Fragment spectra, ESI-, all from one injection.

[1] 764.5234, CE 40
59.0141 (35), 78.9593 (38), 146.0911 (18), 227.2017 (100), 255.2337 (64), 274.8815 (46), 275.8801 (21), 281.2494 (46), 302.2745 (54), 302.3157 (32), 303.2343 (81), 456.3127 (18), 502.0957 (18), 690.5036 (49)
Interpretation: C43H75NO8P-; most likely C43H76NO8P as [M-H]-. No structure assigned. Likely class: Glycerophospholipids. The spectrum may be mixed. Elutes at 992 s.
Peaks: m/z 59.0141 C2H3O2- | m/z 78.9593 O3P- | m/z 227.2017 C14H27O2- | m/z 255.2337 C16H31O2- | m/z 281.2494 C18H33O2- | m/z 303.2343 C20H31O2- | m/z 690.5036 C41H71O6P-•

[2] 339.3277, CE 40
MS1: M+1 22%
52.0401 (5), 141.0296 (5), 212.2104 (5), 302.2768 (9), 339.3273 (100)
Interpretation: Ion formula probably C22H43O2-. Elutes at 994 s.

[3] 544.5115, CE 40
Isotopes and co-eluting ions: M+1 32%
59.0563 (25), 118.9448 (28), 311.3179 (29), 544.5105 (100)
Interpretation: Ion formula C36H66NO2-; adduct and structure open. Another ion of the same compound would help confirm this. Elutes at 993 s.

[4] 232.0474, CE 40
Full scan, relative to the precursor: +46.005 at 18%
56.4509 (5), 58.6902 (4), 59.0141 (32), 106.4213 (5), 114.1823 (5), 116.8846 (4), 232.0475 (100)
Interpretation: Ion formula probably C8H10NO7-. This scan alone may not settle the call. Elutes at 998 s.
Peaks: m/z 59.0141 C2H3O2- | m/z 232.0475 C8H10NO7- (precursor)
Possible structures for C8H11NO7 [M-H]- (probability): 2,3-diacetyloxy-4-amino-4-oxobutanoic acid, CC(=O)OC(C(N)=O)C(OC(C)=O)C(=O)O 0.14 | CC(=O)OC1COC2C(O[N+](=O)[O-])COC12 0.03 | something else 0.83

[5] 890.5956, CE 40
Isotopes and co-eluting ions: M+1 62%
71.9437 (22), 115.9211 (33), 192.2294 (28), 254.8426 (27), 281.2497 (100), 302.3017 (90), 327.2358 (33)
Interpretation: Ion formula C50H85NO10P-; adduct and structure open. This scan alone may not settle the call. Some main peaks are unassigned, so the spectrum may be mixed. Elutes at 1002 s.

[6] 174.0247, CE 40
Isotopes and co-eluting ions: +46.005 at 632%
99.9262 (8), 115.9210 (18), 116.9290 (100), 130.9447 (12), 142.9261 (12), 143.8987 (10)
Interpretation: Likely inorganic or metal-containing ion. Elutes at 992 s.

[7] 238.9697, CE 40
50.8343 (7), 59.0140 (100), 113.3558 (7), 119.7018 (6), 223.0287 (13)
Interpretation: Ion formula probably C6H7O6S2-. This scan alone may not settle the call. The spectrum may be mixed. Elutes at 1006 s.
Peaks: m/z 59.0140 C2H3O2-

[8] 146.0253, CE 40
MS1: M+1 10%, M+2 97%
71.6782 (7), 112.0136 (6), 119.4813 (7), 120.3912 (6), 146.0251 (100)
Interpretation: Ion formula probably C8H4NO2-. This scan alone may not settle the call. Elutes at 996 s.

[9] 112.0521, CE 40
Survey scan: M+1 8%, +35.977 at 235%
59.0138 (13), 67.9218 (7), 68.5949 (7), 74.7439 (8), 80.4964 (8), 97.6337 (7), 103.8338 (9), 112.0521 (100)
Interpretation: Ion formula probably C4H6N3O-. This scan alone may not settle the call. Elutes at 1008 s.

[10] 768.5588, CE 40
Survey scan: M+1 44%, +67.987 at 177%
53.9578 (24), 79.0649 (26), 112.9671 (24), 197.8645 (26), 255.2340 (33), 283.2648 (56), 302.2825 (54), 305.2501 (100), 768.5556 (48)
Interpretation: C43H79NO8P-; most likely C43H80NO8P as [M-H]-. No structure assigned. Likely class: Glycerophospholipids. Elutes at 991 s.
Peaks: m/z 255.2340 C16H31O2- | m/z 283.2648 C18H35O2- | m/z 305.2501 C20H33O2- | m/z 768.5556 C43H79NO8P- (precursor)

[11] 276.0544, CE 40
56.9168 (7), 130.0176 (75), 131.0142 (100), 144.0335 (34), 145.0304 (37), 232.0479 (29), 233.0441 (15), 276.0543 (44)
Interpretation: Formula candidates: C13H11ClN3O2-, score 0.14. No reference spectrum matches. Elutes at 1004 s.

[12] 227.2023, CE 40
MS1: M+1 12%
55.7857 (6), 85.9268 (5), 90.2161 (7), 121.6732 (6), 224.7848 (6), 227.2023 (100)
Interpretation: Ion formula probably C14H27O2-. This scan alone may not settle the call. Elutes at 995 s.

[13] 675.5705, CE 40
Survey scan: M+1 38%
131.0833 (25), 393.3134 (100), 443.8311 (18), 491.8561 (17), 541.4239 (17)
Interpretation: Ion formula probably C41H75N2O5-. Elutes at 1001 s.
Peaks: m/z 131.0833 C5H11N2O2- | m/z 393.3134 C23H41N2O3-
Possible structures for C41H76N2O5 [M-H]- (probability): CCCCCCCCC=CCCCCCCCC(=O)OC(C=CCCCCCCCC)CCCCCCC(=O)NC(CCCN)C(=O)O 0.24 | something else 0.76

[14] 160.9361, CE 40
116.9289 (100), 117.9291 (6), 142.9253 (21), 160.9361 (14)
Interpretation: Likely inorganic or metal-containing ion. Elutes at 991 s.

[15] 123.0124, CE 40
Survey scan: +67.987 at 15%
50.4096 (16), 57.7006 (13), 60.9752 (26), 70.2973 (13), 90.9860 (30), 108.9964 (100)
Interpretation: Ion formula probably C3H7O3S-. Elutes at 1007 s.
Peaks: m/z 60.9752 CHOS- loss of C2H6O2 | m/z 90.9860 C2H3O2S- loss of CH4O | m/z 108.9964 C2H5O3S- loss of CH2

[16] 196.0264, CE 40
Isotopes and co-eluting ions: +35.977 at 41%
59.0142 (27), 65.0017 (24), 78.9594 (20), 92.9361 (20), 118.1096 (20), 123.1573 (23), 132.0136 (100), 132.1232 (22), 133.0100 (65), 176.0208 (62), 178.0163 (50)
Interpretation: Mass differences fit H2O to 178.0163, HF to 176.0208. No confident formula. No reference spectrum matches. Elutes at 996 s.

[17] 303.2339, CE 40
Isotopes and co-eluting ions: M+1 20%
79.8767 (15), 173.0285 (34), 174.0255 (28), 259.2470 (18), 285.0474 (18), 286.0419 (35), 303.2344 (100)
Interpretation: Ion formula probably C20H31O2-. Possibly formed in the source. Elutes at 1004 s.

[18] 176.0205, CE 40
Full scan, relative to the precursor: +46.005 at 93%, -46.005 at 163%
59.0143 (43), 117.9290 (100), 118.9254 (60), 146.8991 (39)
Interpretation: Ion formula probably C5H6NO6-. Some main peaks are unassigned, so the spectrum may be mixed. Elutes at 991 s.

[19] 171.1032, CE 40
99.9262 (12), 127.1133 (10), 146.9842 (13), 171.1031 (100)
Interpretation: Ion formula C9H15O3-; adduct and structure open. The spectrum may be mixed. Elutes at 990 s.

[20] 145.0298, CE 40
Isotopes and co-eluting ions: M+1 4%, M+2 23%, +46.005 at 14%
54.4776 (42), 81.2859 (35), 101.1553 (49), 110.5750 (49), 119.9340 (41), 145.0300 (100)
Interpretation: Ion formula probably C9H5O2-. This scan alone may not settle the call. Some main peaks are unassigned, so the spectrum may be mixed. Elutes at 1006 s.

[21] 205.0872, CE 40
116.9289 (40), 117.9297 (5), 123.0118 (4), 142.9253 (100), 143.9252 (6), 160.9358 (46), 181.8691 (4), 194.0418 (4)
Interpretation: Likely inorganic or metal-containing ion. The spectrum may be mixed. Elutes at 1001 s.

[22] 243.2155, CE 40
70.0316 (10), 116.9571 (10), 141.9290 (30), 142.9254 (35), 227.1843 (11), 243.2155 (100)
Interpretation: Ion formula probably C15H29O2-. What was isolated is the M+2 isotope of that ion. The spectrum may be mixed. Elutes at 993 s.

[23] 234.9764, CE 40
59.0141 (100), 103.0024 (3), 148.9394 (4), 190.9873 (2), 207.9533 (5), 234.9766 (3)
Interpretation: Formula candidates: C6H4ClN2O6-, score 0.16. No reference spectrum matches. Elutes at 1000 s.

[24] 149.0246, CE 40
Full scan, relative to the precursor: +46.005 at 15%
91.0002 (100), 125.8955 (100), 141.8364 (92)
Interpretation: Ion formula probably C8H5O3-. Elutes at 996 s.

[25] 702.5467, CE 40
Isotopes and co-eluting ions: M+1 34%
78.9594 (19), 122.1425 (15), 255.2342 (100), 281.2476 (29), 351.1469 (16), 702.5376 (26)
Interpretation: Likely the lipid PE O-34:1 (C39H78NO7P, [M-H]-). Elutes at 996 s.
Peaks: m/z 78.9594 O3P- | m/z 255.2342 C16H31O2-

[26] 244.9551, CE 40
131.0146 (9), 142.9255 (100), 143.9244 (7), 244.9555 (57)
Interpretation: Likely inorganic or metal-containing ion. Elutes at 1006 s.

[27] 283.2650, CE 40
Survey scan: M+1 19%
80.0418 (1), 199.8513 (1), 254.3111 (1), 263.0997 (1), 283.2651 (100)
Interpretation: Ion formula C18H35O2-; adduct and structure open. Possibly formed in the source. Elutes at 992 s.

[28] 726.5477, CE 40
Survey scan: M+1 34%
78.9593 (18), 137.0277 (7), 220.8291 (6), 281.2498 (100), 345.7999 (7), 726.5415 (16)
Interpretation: Ion formula probably C41H77NO7P-. Elutes at 999 s.
Peaks: m/z 78.9593 O3P- | m/z 281.2498 C18H33O2- | m/z 726.5415 C41H77NO7P- (precursor)

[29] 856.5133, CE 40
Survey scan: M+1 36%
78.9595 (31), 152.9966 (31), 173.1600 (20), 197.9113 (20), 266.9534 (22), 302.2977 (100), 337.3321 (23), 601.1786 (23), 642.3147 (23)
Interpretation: A weak lead: PS 40:6, C46H78NO10P, [M+Na-2H]-. Another ion of the same compound would help confirm this. Elutes at 997 s.
Peaks: m/z 78.9595 O3P- | m/z 266.9534 C4H5NaO10P- | m/z 302.2977 C22H38-•

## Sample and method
Species: Mus musculus
MS platform: Thermo Q Exactive HF hybrid Orbitrap
Study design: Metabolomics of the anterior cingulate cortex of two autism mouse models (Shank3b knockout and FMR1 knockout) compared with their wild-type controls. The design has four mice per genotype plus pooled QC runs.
Material: anterior cingulate cortex
Genotype: Shank3b knockout
Run details: chromatography: Reversed phase; Thermo Hypersil GOLD aQ (100 x 2.1mm,1.9um); treatment: KO; sample source: Anterior Cingulate Cortex
Project: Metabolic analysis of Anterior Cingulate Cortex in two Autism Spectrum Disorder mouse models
